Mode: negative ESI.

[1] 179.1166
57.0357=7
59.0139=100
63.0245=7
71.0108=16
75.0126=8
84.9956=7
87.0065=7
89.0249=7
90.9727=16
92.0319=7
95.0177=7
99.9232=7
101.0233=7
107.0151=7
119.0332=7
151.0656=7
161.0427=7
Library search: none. No formula scored well. Small ions: 57.0357 C3H5O-. Elutes at 276 s.

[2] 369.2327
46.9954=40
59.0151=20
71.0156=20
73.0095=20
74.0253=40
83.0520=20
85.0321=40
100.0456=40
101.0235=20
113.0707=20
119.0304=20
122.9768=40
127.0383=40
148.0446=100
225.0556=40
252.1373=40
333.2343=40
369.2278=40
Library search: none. No formula scored well. Small ions: 74.0253 C2H4NO2-, 71.0156 C3H3O2-, 59.0151 C2H3O2-. Elutes at 270 s.

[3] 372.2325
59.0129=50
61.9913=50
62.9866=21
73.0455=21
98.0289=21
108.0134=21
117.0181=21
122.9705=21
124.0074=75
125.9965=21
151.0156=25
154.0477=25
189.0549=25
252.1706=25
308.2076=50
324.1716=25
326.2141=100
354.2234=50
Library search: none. No formula scored well. Losses from the precursor: H2O to 354.2234. Small ions: 59.0129 C2H3O2-. Elutes at 275 s.

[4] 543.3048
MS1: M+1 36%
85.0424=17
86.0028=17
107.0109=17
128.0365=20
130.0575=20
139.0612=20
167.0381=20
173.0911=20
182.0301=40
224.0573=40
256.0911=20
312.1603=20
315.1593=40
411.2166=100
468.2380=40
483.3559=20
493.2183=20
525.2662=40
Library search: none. No formula scored well. Small ions: 128.0365 C5H6NO3-, 85.0424 C3H5N2O-. Elutes at 271 s.

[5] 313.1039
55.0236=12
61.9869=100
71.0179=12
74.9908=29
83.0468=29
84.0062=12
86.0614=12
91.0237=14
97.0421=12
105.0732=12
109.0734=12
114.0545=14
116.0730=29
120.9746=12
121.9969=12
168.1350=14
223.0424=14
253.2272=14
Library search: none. No formula scored well. Small ions: 116.0730 C5H10NO2-, 97.0421 C4H5N2O-, 86.0614 C4H8NO-. Elutes at 274 s.

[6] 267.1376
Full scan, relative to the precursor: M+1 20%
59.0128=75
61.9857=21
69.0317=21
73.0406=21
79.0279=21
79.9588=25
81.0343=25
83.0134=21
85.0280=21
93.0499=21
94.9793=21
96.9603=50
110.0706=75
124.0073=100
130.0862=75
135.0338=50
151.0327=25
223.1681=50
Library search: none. No formula scored well. Small ions: 73.0406 C2H5N2O-, 59.0128 C2H3O2-. Elutes at 276 s.

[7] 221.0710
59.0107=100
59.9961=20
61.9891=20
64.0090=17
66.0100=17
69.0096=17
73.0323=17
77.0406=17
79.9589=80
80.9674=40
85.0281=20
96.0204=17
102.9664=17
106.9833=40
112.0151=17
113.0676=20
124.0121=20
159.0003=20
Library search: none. No formula scored well. Small ions: 77.0406 C6H5-, 69.0096 C2HN2O-. Elutes at 271 s.

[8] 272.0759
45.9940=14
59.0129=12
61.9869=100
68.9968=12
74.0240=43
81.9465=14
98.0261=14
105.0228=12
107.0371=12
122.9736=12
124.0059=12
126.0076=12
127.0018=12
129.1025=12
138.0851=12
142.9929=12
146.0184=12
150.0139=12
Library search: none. No formula scored well. Losses from the precursor: C8H13NO5 to 68.9968. Small ions: 98.0261 C4H4NO2-, 74.0240 C2H4NO2-, 59.0129 C2H3O2-. Elutes at 274 s.

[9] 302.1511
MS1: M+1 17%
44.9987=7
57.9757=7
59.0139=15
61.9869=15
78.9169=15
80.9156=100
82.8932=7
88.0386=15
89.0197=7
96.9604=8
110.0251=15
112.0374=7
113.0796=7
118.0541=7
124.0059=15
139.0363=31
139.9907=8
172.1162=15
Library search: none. No formula scored well. Small ions: 59.0139 C2H3O2-. Elutes at 275 s.

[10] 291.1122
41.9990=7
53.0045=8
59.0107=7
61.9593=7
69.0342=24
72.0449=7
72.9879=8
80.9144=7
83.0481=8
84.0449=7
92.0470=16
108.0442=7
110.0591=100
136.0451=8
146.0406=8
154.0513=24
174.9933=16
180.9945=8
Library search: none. Ranked ion formulas (unconfirmed): C10H19N4O4S- 0.10. Small ions: 72.0449 C3H6NO-. Elutes at 269 s.

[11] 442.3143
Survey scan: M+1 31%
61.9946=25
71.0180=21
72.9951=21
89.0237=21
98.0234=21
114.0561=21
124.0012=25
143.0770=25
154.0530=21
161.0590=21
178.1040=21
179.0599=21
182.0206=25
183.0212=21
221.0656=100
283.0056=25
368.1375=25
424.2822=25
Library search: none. No formula scored well. Small ions: 89.0237 C3H5O3-, 72.9951 C2HO3-. Elutes at 270 s.

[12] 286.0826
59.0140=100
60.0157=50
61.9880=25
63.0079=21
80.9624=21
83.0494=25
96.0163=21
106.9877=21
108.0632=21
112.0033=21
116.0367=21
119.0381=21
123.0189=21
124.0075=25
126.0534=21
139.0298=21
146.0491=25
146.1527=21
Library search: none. No formula scored well. Small ions: 112.0033 C4H2NO3-, 59.0140 C2H3O2-. Elutes at 274 s.

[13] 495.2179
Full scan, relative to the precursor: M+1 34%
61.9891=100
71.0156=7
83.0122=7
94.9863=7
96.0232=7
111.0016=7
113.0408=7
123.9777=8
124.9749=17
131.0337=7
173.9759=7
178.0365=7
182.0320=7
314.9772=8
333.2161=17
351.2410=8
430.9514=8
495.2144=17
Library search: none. No formula scored well. Small ions: 113.0408 C9H5-, 71.0156 C3H3O2-. Elutes at 272 s.

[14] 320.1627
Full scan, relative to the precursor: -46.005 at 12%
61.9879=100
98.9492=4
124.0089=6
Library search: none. Ranked ion formulas (unconfirmed): C13H26N3O4S- 0.13. Elutes at 276 s.

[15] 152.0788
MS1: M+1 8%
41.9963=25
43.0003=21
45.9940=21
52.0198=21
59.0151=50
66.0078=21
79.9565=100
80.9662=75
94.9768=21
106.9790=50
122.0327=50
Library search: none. No formula scored well. Elutes at 269 s.

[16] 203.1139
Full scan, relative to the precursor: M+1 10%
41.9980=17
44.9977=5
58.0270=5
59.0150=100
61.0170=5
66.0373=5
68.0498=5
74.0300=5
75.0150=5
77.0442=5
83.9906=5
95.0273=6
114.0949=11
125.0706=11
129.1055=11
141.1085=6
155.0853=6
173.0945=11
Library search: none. Ranked ion formulas (unconfirmed): C7H15N4O3- 0.51. If right, neutral C7H16N4O3, [M-H]-. Small ions: 129.1055 C6H13N2O-, 59.0150 C2H3O2-. Elutes at 276 s.

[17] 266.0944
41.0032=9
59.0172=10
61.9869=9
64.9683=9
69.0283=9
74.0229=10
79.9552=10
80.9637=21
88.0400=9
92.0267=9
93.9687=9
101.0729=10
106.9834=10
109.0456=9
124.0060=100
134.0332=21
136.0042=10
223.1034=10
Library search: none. No formula scored well. Small ions: 101.0729 C4H9N2O-, 88.0400 C3H6NO2-, 41.0032 C2HO-. Elutes at 269 s.

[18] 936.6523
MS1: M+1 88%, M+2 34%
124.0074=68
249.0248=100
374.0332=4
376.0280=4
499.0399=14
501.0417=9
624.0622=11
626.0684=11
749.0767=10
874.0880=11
Reads as multiply charged ion. Another ion of the same compound would help confirm this. (p = 0.90). Elutes at 278 s.

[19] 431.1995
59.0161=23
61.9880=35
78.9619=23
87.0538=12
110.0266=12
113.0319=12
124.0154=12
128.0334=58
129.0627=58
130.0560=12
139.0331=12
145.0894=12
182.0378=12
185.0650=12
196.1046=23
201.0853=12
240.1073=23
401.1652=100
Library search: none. No formula scored well. Elutes at 273 s.

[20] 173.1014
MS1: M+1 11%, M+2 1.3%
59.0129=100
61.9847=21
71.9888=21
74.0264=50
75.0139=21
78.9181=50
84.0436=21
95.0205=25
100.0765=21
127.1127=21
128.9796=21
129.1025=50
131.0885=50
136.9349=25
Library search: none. No formula scored well. Elutes at 271 s.

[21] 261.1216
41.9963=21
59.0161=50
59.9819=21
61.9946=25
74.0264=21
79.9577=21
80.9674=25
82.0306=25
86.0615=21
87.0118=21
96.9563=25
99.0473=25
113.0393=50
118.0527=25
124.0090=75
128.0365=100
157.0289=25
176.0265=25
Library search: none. No formula scored well. Small ions: 128.0365 C5H6NO3-, 99.0473 C5H7O2-, 74.0264 C2H4NO2-. Elutes at 271 s.

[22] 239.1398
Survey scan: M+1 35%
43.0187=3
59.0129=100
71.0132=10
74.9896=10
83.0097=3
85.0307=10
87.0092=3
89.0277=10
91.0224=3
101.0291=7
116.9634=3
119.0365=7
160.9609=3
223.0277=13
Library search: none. No formula scored well. Small ions: 85.0307 C4H5O2-, 71.0132 C3H3O2-, 59.0129 C2H3O2-. Elutes at 272 s.

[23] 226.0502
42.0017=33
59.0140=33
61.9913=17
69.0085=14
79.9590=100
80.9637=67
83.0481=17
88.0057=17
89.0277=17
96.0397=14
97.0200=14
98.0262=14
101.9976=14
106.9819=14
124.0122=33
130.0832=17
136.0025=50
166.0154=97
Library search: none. No formula scored well. Small ions: 98.0262 C4H4NO2-, 69.0085 C2HN2O-, 59.0140 C2H3O2-. Elutes at 269 s.

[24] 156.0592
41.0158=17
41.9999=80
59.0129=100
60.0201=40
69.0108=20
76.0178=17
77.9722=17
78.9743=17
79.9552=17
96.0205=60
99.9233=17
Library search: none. No formula scored well. Elutes at 274 s.

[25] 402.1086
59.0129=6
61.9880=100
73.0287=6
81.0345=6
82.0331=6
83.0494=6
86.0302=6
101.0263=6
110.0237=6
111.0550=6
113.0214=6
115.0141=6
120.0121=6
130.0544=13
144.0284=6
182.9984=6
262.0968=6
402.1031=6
Best ion formula, uncertain: C21H21ClNO5-. (p = 0.66). Elutes at 273 s.

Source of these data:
Organism: Haliotis discus hannai
MS platform: ABI Sciex 5600 TripleTOF
Method: negative ion mode, HILIC
Material: hepatopancreas
Treatment: 31 °C acute heat for 3 hours
Acclimation: 30 °C for 62 days
Sample metadata: chromatography: HILIC; Acquity UPLC BEH Amide (100 x 2.1mm, 1.7µm); heat exposure: group H exposure to 31°C for 3hours
Dataset: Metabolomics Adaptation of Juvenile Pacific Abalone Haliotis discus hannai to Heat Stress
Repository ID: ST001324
